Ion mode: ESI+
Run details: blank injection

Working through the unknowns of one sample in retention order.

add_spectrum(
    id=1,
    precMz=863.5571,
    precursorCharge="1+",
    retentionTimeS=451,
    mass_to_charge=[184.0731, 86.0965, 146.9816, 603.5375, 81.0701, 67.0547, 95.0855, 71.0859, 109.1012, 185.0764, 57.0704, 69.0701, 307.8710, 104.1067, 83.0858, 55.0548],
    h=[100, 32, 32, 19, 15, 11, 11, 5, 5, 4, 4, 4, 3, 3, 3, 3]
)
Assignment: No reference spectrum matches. No confident formula.

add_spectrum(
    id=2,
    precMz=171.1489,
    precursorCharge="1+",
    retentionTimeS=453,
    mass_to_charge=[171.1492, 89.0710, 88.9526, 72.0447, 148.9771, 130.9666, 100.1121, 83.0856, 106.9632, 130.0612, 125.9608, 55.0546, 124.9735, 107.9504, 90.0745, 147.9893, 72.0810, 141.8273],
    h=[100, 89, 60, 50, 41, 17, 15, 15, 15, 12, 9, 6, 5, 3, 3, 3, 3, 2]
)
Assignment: Ion C9H19N2O+, likely [M+H]+ of C9H18N2O; structure open.
Peaks:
- m/z 55.0546 C4H7+
- m/z 72.0447 C3H6NO+
- m/z 83.0856 C6H11+
- m/z 89.0710 C3H9N2O+
- m/z 100.1121 C6H14N+
- m/z 171.1492 C9H19N2O+ precursor
Possible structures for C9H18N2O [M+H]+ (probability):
- 0.32 3-Cyclohexyl-1,1-dimethylurea, CN(C)C(=O)NC1CCCCC1
- 0.04 1-Cyclohexyl-3-ethylurea, CCNC(=O)NC1CCCCC1
- 0.64 none of these

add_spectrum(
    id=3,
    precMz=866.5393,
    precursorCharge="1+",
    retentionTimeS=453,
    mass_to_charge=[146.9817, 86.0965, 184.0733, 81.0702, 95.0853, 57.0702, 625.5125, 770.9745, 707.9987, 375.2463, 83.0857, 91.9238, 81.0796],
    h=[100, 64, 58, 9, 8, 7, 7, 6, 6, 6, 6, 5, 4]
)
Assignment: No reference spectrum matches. No confident formula.

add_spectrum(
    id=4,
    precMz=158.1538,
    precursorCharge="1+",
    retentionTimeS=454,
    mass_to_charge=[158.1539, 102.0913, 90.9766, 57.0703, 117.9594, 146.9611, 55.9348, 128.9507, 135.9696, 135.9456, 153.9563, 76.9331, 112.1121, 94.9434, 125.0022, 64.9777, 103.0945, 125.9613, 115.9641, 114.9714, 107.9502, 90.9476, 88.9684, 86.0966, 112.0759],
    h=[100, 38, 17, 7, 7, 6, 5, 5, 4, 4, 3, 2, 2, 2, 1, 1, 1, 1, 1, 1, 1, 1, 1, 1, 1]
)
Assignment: Ion C9H20NO+, likely [M+H]+ of C9H19NO; structure open. This scan alone may not settle the call.
Peaks:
- m/z 57.0703 C4H9+
- m/z 102.0913 C5H12NO+
- m/z 112.1121 C7H14N+
- m/z 158.1539 C9H20NO+ precursor

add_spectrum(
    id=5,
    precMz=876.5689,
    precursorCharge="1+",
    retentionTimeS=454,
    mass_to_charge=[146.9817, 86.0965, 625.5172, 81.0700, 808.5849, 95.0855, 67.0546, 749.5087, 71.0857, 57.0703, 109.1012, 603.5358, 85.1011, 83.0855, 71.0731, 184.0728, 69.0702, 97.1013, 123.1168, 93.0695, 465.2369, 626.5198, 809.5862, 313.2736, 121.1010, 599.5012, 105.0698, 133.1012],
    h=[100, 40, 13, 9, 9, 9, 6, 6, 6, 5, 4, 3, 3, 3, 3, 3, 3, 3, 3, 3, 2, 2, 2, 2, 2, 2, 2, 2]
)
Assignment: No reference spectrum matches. No confident formula.

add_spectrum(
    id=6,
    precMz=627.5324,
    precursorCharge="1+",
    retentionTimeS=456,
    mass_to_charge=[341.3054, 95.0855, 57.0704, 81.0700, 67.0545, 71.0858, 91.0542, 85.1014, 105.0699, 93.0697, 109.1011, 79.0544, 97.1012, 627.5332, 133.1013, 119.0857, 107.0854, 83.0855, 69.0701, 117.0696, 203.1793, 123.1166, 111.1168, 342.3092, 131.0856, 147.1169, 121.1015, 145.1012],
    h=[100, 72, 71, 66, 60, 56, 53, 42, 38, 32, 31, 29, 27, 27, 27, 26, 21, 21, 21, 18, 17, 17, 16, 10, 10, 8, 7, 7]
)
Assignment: Tentative composition C41H71O4+.
Peaks:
- m/z 57.0704 C4H9+
- m/z 67.0545 C5H7+
- m/z 69.0701 C5H9+
- m/z 71.0858 C5H11+
- m/z 79.0544 C6H7+
- m/z 81.0700 C6H9+
- m/z 83.0855 C6H11+
- m/z 85.1014 C6H13+
- m/z 91.0542 C7H7+
- m/z 93.0697 C7H9+
- m/z 95.0855 C7H11+
- m/z 97.1012 C7H13+
- m/z 105.0699 C8H9+
- m/z 107.0854 C8H11+
- m/z 109.1011 C8H13+
- m/z 111.1168 C8H15+
- m/z 117.0696 C9H9+
- m/z 119.0857 C9H11+
- m/z 121.1015 C9H13+
- m/z 123.1166 C9H15+
- m/z 131.0856 C10H11+
- m/z 133.1013 C10H13+
- m/z 145.1012 C11H13+
- m/z 147.1169 C11H15+
- m/z 203.1793 C15H23+
- m/z 341.3054 C21H41O3+
- m/z 627.5332 C41H71O4+ precursor

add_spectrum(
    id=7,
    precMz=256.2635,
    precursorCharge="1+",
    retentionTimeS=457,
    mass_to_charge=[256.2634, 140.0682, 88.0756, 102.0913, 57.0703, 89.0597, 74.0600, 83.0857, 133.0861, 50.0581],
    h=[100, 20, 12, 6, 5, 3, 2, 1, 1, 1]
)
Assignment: Tentative composition C16H34NO+.
Peaks:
- m/z 57.0703 C4H9+
- m/z 74.0600 C3H8NO+
- m/z 83.0857 C6H11+
- m/z 88.0756 C4H10NO+
- m/z 102.0913 C5H12NO+
- m/z 256.2634 C16H34NO+ precursor
Possible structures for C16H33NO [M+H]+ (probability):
- 0.30 Palmitamide, CCCCCCCCCCCCCCCC(N)=O
- 0.70 none of these

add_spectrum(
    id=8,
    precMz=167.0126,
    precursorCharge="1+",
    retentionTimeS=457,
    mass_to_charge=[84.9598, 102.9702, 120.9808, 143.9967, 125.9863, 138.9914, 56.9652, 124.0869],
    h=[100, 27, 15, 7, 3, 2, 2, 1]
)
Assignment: Reads as inorganic or metal-containing ion.

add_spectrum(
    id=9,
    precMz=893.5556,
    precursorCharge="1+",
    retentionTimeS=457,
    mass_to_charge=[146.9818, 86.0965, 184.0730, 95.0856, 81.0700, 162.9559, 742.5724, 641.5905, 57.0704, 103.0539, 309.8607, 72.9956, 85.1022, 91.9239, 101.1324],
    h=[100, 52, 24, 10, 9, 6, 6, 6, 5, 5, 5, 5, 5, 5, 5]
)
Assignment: Tentative composition C50H82N2NaO6S2+. This ion alone may not settle the call.

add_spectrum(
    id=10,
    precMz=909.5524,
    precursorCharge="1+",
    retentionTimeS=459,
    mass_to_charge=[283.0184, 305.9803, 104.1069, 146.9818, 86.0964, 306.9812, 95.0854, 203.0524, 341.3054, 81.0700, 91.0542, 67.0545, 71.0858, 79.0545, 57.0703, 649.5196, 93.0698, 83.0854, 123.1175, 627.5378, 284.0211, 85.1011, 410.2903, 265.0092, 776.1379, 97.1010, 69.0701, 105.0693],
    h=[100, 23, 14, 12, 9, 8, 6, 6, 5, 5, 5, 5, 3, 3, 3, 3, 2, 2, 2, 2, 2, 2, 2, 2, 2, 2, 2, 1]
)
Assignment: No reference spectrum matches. No confident formula.

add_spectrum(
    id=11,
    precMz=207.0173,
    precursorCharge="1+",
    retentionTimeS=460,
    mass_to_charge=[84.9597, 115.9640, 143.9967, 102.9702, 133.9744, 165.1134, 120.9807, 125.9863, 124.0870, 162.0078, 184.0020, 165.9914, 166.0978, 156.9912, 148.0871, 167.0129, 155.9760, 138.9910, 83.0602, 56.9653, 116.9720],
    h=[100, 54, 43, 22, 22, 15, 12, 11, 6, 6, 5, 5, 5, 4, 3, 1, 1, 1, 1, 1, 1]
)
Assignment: Reads as inorganic or metal-containing ion.

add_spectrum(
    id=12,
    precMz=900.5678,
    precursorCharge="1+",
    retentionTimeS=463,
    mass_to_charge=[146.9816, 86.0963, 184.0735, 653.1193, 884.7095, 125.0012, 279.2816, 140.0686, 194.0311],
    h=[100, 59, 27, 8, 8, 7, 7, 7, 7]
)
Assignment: Tentative composition C49H84NNaO10P+. This ion alone may not settle the call.
Peaks:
- m/z 86.0963 C5H12N+
- m/z 140.0686 C5H11NNaO2+
- m/z 146.9816 C2H5NaO4P+

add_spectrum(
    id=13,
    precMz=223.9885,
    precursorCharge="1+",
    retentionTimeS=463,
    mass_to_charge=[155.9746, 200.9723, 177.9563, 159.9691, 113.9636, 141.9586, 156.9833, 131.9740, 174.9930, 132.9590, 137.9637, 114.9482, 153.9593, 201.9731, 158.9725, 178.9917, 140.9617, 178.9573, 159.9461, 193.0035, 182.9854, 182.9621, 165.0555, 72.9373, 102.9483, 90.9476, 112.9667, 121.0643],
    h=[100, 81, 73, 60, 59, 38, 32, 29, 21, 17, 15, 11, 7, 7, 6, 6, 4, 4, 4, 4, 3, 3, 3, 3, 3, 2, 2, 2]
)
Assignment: Reads as inorganic or metal-containing ion.

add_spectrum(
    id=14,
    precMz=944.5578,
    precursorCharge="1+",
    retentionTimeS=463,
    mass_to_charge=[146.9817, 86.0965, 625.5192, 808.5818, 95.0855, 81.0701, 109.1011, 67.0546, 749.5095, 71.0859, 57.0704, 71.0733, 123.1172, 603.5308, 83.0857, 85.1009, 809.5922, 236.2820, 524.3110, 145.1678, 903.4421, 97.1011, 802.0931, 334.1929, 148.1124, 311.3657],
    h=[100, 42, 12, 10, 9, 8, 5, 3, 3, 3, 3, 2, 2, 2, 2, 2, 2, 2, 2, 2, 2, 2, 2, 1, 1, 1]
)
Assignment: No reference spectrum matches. No confident formula.

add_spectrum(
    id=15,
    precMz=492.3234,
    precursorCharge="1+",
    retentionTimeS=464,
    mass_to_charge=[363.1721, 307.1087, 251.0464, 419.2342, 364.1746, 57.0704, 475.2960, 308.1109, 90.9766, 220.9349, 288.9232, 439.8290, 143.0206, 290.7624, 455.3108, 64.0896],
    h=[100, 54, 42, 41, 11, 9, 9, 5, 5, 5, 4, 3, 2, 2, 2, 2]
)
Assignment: Tentatively bis(2,4-ditert-butylphenyl) hydrogen phosphate, CC(C)(C)c1ccc(OP(=O)(O)Oc2ccc(C(C)(C)C)cc2C(C)(C)C)c(C(C)(C)C)c1 (C28H43O4P, [M+NH4]+).
Peaks:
- m/z 57.0704 C4H9+
- m/z 251.0464 C12H12O4P+
- m/z 307.1087 C16H20O4P+
- m/z 363.1721 C20H28O4P+
- m/z 419.2342 C24H36O4P+
- m/z 475.2960 C28H44O4P+
Possible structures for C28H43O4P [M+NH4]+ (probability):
- 0.64 bis(2,4-ditert-butylphenyl) hydrogen phosphate, CC(C)(C)c1ccc(OP(=O)(O)Oc2ccc(C(C)(C)C)cc2C(C)(C)C)c(C(C)(C)C)c1
- 0.04 bis(2,6-ditert-butylphenyl) hydrogen phosphate, CC(C)(C)c1cccc(C(C)(C)C)c1OP(=O)(O)Oc1c(C(C)(C)C)cccc1C(C)(C)C
- 0.03 bis(3,5-ditert-butylphenyl) hydrogen phosphate, CC(C)(C)c1cc(OP(=O)(O)Oc2cc(C(C)(C)C)cc(C(C)(C)C)c2)cc(C(C)(C)C)c1
- 0.29 none of these

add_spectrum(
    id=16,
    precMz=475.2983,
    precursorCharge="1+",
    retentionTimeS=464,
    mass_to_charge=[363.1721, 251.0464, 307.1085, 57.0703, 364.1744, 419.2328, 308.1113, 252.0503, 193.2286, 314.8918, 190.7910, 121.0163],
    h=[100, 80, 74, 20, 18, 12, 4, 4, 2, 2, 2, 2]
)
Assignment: Ion C28H44O4P+, likely [M+H]+ of C28H43O4P; structure open.
Peaks:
- m/z 57.0703 C4H9+
- m/z 251.0464 C12H12O4P+
- m/z 307.1085 C16H20O4P+
- m/z 363.1721 C20H28O4P+
- m/z 419.2328 C24H36O4P+
Possible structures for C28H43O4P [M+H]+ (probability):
- 0.30 bis(2,4-ditert-butylphenyl) hydrogen phosphate, CC(C)(C)c1ccc(OP(=O)(O)Oc2ccc(C(C)(C)C)cc2C(C)(C)C)c(C(C)(C)C)c1
- 0.07 bis(2,6-ditert-butylphenyl) hydrogen phosphate, CC(C)(C)c1cccc(C(C)(C)C)c1OP(=O)(O)Oc1c(C(C)(C)C)cccc1C(C)(C)C
- 0.04 CC(C)(C)CC(C)(C)c1ccc(OP(=O)(O)Oc2ccc(C(C)(C)CC(C)(C)C)cc2)cc1
- 0.03 bis(3,5-ditert-butylphenyl) hydrogen phosphate, CC(C)(C)c1cc(OP(=O)(O)Oc2cc(C(C)(C)C)cc(C(C)(C)C)c2)cc(C(C)(C)C)c1
- 0.56 none of these

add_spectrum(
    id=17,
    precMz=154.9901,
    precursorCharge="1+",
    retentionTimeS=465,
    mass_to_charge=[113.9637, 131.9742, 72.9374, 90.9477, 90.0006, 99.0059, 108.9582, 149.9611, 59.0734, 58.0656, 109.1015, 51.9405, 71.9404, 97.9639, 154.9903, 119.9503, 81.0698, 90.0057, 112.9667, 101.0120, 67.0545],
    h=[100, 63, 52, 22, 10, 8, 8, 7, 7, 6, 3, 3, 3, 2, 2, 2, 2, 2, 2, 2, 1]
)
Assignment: Reads as inorganic or metal-containing ion.

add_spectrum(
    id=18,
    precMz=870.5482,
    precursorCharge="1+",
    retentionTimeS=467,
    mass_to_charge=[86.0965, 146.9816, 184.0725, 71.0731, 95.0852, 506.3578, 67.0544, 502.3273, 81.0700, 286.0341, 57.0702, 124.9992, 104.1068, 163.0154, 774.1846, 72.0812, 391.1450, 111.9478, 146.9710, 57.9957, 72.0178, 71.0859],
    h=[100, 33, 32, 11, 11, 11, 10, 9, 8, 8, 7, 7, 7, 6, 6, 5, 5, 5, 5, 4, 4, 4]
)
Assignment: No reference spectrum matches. No confident formula.

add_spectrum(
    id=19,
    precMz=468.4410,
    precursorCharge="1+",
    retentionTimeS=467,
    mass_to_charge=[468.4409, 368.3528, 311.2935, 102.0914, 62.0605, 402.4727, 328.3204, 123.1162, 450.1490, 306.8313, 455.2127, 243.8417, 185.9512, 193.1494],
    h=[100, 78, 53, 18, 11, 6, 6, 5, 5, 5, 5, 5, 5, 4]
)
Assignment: Tentatively CCCCCCCCCCCCCCCCCC(=O)OCCN1C(C)(C)CC(O)CC1(C)C or a related isomer (C29H57NO3, [M+H]+). Likely class: Fatty Acyls.
Peaks:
- m/z 62.0605 C2H8NO+
- m/z 102.0914 C5H12NO+
- m/z 123.1162 C9H15+
- m/z 311.2935 C20H39O2+
- m/z 328.3204 C20H42NO2+
- m/z 368.3528 C23H46NO2+
- m/z 468.4409 C29H58NO3+ precursor
Possible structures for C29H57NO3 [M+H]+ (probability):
- 0.70 CCCCCCCCCCCCCCCCCC(=O)OCCN1C(C)(C)CC(O)CC1(C)C
- 0.30 none of these
